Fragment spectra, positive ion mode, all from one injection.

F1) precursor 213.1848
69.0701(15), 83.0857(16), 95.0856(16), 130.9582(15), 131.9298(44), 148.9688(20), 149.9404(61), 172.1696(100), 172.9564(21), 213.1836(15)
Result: Likely formula C13H24O2 ([M+H]+, ion C13H25O2+). Much of the strong signal is not assigned to this ion. Retention 6.2 min.

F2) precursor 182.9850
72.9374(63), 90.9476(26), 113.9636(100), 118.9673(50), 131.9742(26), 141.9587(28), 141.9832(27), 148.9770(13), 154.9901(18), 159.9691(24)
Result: Reads as inorganic or metal-containing ion. Estimated probability 0.80. Retention 6.4 min.

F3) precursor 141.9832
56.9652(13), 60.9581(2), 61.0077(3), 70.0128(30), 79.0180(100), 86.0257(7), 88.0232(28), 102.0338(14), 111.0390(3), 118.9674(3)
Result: By mass alone: 79.0180 C5H3O+. No formula scored well. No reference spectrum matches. Retention 6.4 min.

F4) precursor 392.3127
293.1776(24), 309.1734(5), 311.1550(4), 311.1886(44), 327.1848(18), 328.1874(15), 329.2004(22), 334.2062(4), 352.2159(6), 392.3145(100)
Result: Ion formula probably C22H43NNaO3+. Another ion of the same compound would help confirm this. Much of the strong signal is not assigned to this ion. Retention 6.5 min.

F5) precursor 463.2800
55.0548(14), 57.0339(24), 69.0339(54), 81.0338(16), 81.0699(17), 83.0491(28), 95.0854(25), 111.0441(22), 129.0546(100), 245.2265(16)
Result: By mass alone: 129.0546 C6H9O3+, 111.0441 C6H7O2+, 95.0854 C7H11+, 83.0491 C5H7O+, 81.0699 C6H9+, 81.0338 C5H5O+, 69.0339 C4H5O+, 57.0339 C3H5O+, 55.0548 C4H7+. Formula candidates: C23H44O7P+ (100% of fragment height). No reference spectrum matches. Retention 6.4 min.

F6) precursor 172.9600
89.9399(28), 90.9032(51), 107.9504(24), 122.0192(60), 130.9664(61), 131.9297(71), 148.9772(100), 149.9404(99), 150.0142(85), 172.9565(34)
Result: Reads as inorganic or metal-containing ion. Estimated probability 0.80. Retention 6.3 min.

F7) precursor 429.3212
69.0338(82) C4H5O+, 81.0336(32) C5H5O+, 81.0699(29) C6H9+, 83.0494(51) C5H7O+, 83.0854(28) C6H11+, 85.0286(25) C4H5O2+, 95.0854(32) C7H11+, 111.0440(38) C6H7O2+, 129.0545(100) C6H9O3+, 135.1167(24) C10H15+
Result: Tentatively Sorbitan monooleate, CCCCCCCCC=CCCCCCCCC(=O)OCC(O)C1OCC(O)C1O or a related isomer (C24H44O6, [M+H]+). Estimated probability 0.52. Retention 6.2 min.
Structure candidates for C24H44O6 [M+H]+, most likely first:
- Sorbitan monooleate, CCCCCCCCC=CCCCCCCCC(=O)OCC(O)C1OCC(O)C1O (0.38)
- CCCCCCCCC=CCCCCCCCC(=O)OC(CO)C1OCC(O)C1O (0.05)
- none of these (0.57)

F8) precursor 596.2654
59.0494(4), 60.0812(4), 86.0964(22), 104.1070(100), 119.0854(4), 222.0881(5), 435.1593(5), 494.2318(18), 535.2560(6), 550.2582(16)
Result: Formula candidates: C24H42N3O14+ (95% of fragment height); C36H38NO7+ (95% of fragment height). Top candidate: [M+H]+ of C24H41N3O14. Under C24H42N3O14+: peaks explained: 550.2582 C23H40N3O12+, 435.1593 C17H27N2O11+, 222.0881 C10H12N3O3+, 104.1070 C5H14NO+, 86.0964 C5H12N+, 60.0812 C3H10N+. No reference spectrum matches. Retention 6.3 min.

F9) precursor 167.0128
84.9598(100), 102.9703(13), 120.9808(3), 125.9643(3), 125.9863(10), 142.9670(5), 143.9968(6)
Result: Reads as inorganic or metal-containing ion. Estimated probability 0.80. Retention 6.3 min.

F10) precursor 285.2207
129.0697(33) C10H9+, 131.0854(22) C10H11+, 145.1011(18) C11H13+, 157.1012(18) C12H13+, 171.1167(13) C13H15+, 183.1167(21) C14H15+, 201.1272(14) C14H17O+, 241.1948(14) C18H25+, 267.2102(27) C20H27+, 285.2206(100) C20H29O+ (precursor)
Result: A weak lead: FA 20:5, C20H30O2, [M+H-H2O]+. Estimated probability 0.53. Retention 6.6 min.

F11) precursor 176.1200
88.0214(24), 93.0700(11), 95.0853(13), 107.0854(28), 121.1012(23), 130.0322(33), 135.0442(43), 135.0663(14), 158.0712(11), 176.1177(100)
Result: Ion formula probably C10H14N3+. Retention 6.5 min.

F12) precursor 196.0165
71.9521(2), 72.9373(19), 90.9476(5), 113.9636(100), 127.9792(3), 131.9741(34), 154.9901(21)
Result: Reads as inorganic or metal-containing ion. Estimated probability 0.80. Retention 6.2 min.

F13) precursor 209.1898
69.0702(100) C5H9+, 81.0700(36) C6H9+, 83.0857(46) C6H11+, 84.9598(78), 95.0855(46) C7H11+, 109.1012(42) C8H13+, 121.1012(43) C9H13+, 135.1167(44) C10H15+, 191.1794(65) C14H23+, 209.1898(93) C14H25O+ (precursor)
Result: Likely formula C14H26O2 ([M+H-H2O]+, ion C14H25O+). Estimated probability 0.87. Retention 6.3 min.

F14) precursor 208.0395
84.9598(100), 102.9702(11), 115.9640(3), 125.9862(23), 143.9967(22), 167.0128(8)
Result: Reads as calcium adduct ion (CaC7H10N3O2+). Estimated probability 0.80. Retention 6.3 min.

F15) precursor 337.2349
69.0702(38) C5H9+, 81.0701(49) C6H9+, 83.0856(37) C6H11+, 95.0855(52) C7H11+, 97.1012(35) C7H13+, 109.1010(32) C8H13+, 121.1011(34) C9H13+, 167.0316(32) C6H8NaO4+, 249.1821(80) C14H26NaO2+, 337.2339(100) C18H34NaO4+ (precursor)
Result: Likely formula C18H34O4 ([M+Na]+, ion C18H34NaO4+). Estimated probability 0.72. Retention 6.6 min.

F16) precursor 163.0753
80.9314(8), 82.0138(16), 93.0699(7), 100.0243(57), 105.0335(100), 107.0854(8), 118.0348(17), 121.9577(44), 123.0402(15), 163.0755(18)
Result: The ion is C10H11O2+. Retention 6.6 min.

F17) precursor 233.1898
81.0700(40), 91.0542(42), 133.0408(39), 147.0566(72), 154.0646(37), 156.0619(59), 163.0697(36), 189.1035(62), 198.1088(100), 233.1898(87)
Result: Ion formula probably C16H25O+. Much of the strong signal is not assigned to this ion. Retention 6.6 min.

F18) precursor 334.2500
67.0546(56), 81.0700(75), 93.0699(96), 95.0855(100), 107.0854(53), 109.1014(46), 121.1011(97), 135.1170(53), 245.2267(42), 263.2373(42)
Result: By mass alone: 135.1170 C10H15+, 121.1011 C9H13+, 109.1014 C8H13+, 107.0854 C8H11+, 95.0855 C7H11+, 93.0699 C7H9+, 81.0700 C6H9+, 67.0546 C5H7+. No formula scored well. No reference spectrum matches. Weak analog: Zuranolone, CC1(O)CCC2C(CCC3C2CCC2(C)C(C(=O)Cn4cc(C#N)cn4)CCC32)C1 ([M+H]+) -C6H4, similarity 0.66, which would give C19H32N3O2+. Retention 6.5 min.

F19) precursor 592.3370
86.0965(18) C5H12N+, 104.1070(100) C5H14NO+, 146.9819(16) C2H5NaO4P+, 533.2632(25) C27H43NaO7P+, 592.3406(4) C30H52NNaO7P+ (precursor)
Result: A weak lead: LPC 22:5, C30H52NO7P, [M+Na]+. Estimated probability 0.57. Retention 6.2 min.

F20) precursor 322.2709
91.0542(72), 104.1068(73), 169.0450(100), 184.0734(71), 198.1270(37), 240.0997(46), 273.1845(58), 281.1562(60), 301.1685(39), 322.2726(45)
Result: By mass alone: 104.1068 C5H14NO+, 91.0542 C7H7+. No formula scored well. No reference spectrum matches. Retention 6.4 min.

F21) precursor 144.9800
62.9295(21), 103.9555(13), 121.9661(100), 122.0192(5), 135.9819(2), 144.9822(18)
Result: Reads as inorganic or metal-containing ion. A better scan would help confirm this. Estimated probability 0.78. Retention 6.3 min.

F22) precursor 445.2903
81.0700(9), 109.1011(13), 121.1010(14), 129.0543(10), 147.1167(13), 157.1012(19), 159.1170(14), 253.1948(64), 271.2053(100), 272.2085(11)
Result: Formula candidates: C22H41N2O7+ (100% of fragment height). Under C22H41N2O7+: fragment formulas: 271.2053 C19H27O+, 253.1948 C19H25+, 159.1170 C12H15+, 157.1012 C12H13+, 147.1167 C11H15+, 129.0543 C6H9O3+, 121.1010 C9H13+, 109.1011 C8H13+, 81.0700 C6H9+. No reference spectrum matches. Retention 6.5 min.

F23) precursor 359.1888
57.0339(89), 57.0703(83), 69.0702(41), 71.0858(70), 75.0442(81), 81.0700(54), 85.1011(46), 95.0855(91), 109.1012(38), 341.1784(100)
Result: Losses from the precursor: H2O to 341.1784. By mass alone: 109.1012 C8H13+, 95.0855 C7H11+, 85.1011 C6H13+, 81.0700 C6H9+, 75.0442 C3H7O2+, 71.0858 C5H11+, 69.0702 C5H9+, 57.0703 C4H9+, 57.0339 C3H5O+. Formula candidates: C18H31O5S+ (89% of fragment height). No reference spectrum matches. Retention 6.6 min.

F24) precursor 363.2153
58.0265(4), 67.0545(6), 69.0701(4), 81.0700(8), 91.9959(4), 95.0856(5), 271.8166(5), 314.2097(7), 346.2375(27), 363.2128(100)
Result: By mass alone: 95.0856 C7H11+, 81.0700 C6H9+, 69.0701 C5H9+, 67.0545 C5H7+. No formula scored well. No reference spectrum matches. Retention 6.2 min.

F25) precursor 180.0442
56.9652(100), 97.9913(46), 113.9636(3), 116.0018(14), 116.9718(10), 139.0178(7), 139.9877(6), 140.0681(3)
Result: Reads as calcium adduct ion (CaC6H10N3O+). Estimated probability 0.94. Retention 6.4 min.

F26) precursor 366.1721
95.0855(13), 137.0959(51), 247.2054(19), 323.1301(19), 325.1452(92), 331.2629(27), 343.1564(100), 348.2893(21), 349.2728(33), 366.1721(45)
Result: By mass alone: 95.0855 C7H11+. No formula scored well. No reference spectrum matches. Retention 6.4 min.

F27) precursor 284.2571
57.0703(26) C4H9+, 67.0546(11) C5H7+, 71.0858(17) C5H11+, 81.0700(17) C6H9+, 85.1011(11) C6H13+, 95.0854(24) C7H11+, 109.1010(12) C8H13+, 238.2529(11) C16H32N+, 242.1348(10), 284.2582(100) C17H34NO2+ (precursor)
Result: Ion formula probably C17H34NO2+. Estimated probability 0.82. Retention 6.5 min.

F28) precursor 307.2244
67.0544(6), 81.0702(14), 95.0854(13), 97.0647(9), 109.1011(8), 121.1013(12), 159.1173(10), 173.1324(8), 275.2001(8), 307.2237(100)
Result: By mass alone: 109.1011 C8H13+, 97.0647 C6H9O+, 95.0854 C7H11+, 81.0702 C6H9+, 67.0544 C5H7+. No formula scored well. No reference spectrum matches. Retention 6.2 min.

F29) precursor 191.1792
81.0701(21) C6H9+, 93.0700(35) C7H9+, 95.0856(24) C7H11+, 105.9631(77), 107.0856(35) C8H11+, 109.1013(26) C8H13+, 121.1012(52) C9H13+, 135.1168(69) C10H15+, 149.1326(26) C11H17+, 191.1794(100) C14H23+ (precursor)
Result: The ion is C14H23+. May be an in-source fragment. Estimated probability 1.00. Retention 6.3 min.

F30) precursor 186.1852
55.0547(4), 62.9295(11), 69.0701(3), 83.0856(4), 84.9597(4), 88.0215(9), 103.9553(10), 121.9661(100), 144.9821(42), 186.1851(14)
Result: Ion formula probably C11H24NO+. The call may need more than this one scan. Much of the strong signal is not assigned to this ion. Retention 6.6 min.

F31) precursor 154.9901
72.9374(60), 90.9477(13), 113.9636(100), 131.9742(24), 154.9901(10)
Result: Reads as inorganic or metal-containing ion. Estimated probability 0.80. Retention 6.3 min.

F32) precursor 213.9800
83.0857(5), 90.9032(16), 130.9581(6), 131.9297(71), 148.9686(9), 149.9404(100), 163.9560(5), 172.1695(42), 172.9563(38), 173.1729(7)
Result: Reads as inorganic or metal-containing ion. A better scan would help confirm this. Estimated probability 0.78. Retention 6.2 min.

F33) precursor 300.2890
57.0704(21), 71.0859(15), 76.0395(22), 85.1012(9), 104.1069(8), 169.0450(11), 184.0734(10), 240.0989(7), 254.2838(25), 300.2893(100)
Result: Losses from the precursor: CH2O2 to 254.2838. Formula candidates: C18H38NO2+ (72% of fragment height). Top candidate: [M+H]+ of C18H37NO2. Under C18H38NO2+: main product ions: 254.2838 C17H36N+, 104.1069 C5H14NO+, 85.1012 C6H13+, 76.0395 C2H6NO2+, 71.0859 C5H11+, 57.0704 C4H9+. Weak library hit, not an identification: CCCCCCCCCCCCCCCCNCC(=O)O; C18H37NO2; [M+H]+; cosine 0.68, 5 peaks. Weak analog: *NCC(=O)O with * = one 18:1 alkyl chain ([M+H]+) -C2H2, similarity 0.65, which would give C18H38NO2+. Retention 6.4 min.

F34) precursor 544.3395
59.0496(9) C3H7O+, 80.0051(5), 86.0964(11) C5H12N+, 89.0597(13), 104.1069(85) C5H14NO+, 105.0699(11) C8H9+, 146.9821(7), 184.0731(100) C5H15NO4P+, 467.6985(5), 544.3442(8) C28H51NO7P+ (precursor)
Result: Likely the lipid LPC 20:4 (C28H50NO7P, [M+H]+). Estimated probability 0.89. Retention 6.5 min.

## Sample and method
Organism: Mus musculus
Instrument: Q Exactive
Method: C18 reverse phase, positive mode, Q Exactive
Extract: methanol-water (4:1)
Health: healthy
Strain: C57BL/6N
Material: serum
Treatment: control (no sleep deprivation)
Project: ONR Primary - plasma
